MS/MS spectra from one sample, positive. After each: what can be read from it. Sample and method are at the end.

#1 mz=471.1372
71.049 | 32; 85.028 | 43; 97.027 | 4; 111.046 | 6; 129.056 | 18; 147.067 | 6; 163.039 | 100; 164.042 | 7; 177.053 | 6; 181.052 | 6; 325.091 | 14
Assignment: Likely metal adduct ion. RT 342 s.

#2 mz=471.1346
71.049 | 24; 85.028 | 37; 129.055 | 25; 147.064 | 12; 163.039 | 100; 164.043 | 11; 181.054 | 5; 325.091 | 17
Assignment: Likely metal adduct ion. RT 354 s.

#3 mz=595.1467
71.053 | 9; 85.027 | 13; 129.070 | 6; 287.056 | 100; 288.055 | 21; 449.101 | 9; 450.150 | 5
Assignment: Ion C30H27O13+, likely [M+H]+ of C30H26O13; structure open. Class: Flavonoids. RT 364 s.
Candidates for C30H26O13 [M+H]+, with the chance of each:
  Tiliroside, O=C(C=Cc1ccc(O)cc1)OCC1OC(Oc2c(-c3ccc(O)cc3)oc3cc(O)cc(O)c3c2=O)C(O)C(O)C1O (10%)
  buddlenoid A, O=C(C=Cc1ccc(O)cc1)OCC1OC(Oc2cc(O)c3c(=O)c(O)c(-c4ccc(O)cc4)oc3c2)C(O)C(O)C1O (5%)
  O=C(C=Cc1ccc(O)cc1)OCC1OC(Oc2cc3c(O)cc(=O)cc-3oc2-c2ccc(O)c(O)c2)C(O)C(O)C1O (4%)
  7-O-(4-Hydroxycinnamoyl) astragalin, O=C(C=Cc1ccc(O)cc1)Oc1cc(O)c2c(=O)c(OC3OC(CO)C(O)C(O)C3O)c(-c3ccc(O)cc3)oc2c1 (3%)
  other (78%)
Fragment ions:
  449.101 C28H17O6+
  287.056 C15H11O6+
  129.070 C10H9+
  85.027 C4H5O2+

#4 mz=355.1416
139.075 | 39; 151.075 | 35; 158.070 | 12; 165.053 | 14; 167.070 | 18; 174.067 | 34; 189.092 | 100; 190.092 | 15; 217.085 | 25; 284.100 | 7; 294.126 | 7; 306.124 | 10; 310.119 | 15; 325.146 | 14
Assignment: Probably not a sample metabolite as such: calcium adduct ion, CaC16H27O6+. RT 462 s.

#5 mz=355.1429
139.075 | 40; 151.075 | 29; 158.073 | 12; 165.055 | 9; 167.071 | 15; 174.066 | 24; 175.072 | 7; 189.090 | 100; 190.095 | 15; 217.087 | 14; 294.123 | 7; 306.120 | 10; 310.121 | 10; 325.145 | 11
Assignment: Probably not a sample metabolite as such: calcium adduct ion, CaC16H27O6+. RT 463 s.

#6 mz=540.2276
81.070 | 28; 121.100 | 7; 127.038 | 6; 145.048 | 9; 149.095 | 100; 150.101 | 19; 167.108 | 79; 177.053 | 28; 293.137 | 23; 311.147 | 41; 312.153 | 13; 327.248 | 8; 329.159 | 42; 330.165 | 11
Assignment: Ion C22H38NO14+, likely [M+NH4]+ of C22H34O14; structure open. Class: Saccharolipids. RT 504 s.
Fragment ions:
  329.159 C16H25O7+
  311.147 C16H23O6+
  293.137 C16H21O5+
  177.053 C10H9O3+
  167.108 C10H15O2+
  149.095 C10H13O+
  145.048 C6H9O4+
  127.038 C6H7O3+
  121.100 C9H13+
  81.070 C6H9+

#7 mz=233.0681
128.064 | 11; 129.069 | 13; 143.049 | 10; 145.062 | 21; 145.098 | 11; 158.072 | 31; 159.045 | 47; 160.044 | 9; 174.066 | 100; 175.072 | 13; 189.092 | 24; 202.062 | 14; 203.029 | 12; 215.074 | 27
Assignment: Ion formula probably C10H9N4O3+. RT 586 s.

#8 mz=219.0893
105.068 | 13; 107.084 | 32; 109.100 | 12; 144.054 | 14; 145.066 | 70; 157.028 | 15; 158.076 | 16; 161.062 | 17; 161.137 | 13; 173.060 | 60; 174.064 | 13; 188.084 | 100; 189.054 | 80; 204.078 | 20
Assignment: Probably not a sample metabolite as such: calcium adduct ion, CaC8H19O4+. RT 705 s.

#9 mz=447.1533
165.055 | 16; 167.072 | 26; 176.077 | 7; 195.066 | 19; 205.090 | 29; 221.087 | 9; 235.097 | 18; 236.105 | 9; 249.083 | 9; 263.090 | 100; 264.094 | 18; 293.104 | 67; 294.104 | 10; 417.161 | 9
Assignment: Likely metal adduct ion. RT 713 s.

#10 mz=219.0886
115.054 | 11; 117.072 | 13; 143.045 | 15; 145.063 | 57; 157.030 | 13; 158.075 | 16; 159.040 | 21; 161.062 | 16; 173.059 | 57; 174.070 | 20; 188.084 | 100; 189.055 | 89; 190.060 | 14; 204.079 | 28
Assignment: Probably not a sample metabolite as such: calcium adduct ion, CaC6H17N3O3+. RT 723 s.

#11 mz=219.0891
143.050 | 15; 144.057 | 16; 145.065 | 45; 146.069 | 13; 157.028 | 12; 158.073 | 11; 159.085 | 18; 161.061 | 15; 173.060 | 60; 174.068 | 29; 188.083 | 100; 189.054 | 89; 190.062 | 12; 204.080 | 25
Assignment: Probably not a sample metabolite as such: calcium adduct ion, CaC8H19O4+. RT 724 s.

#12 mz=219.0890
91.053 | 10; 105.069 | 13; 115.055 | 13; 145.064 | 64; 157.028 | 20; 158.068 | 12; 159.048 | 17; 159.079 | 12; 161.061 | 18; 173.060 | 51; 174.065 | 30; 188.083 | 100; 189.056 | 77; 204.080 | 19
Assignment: Probably not a sample metabolite as such: calcium adduct ion, CaC8H19O4+. RT 724 s.

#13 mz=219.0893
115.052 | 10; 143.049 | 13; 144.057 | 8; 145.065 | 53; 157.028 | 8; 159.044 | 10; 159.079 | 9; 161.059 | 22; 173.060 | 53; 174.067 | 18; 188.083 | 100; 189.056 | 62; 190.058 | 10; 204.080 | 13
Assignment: Probably not a sample metabolite as such: calcium adduct ion, CaC6H17N3O3+. RT 727 s.

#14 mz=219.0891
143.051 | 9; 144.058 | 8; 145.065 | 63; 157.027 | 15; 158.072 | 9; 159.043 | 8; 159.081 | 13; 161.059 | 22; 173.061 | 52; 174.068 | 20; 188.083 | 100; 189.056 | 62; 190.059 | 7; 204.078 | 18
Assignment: Probably not a sample metabolite as such: calcium adduct ion, CaC6H17N3O3+. RT 728 s.

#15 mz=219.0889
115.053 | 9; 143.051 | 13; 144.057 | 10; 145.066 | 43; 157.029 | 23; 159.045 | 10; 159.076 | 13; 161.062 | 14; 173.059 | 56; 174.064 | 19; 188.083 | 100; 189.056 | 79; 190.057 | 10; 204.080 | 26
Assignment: Probably not a sample metabolite as such: calcium adduct ion, CaC6H17N3O3+. RT 745 s.

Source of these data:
Species: Eremophila stenophylla
MS platform: micrOTOF-Q II
Sample: setting: eremean; phylogenetic clade: h3; material: leaf extract
Dataset: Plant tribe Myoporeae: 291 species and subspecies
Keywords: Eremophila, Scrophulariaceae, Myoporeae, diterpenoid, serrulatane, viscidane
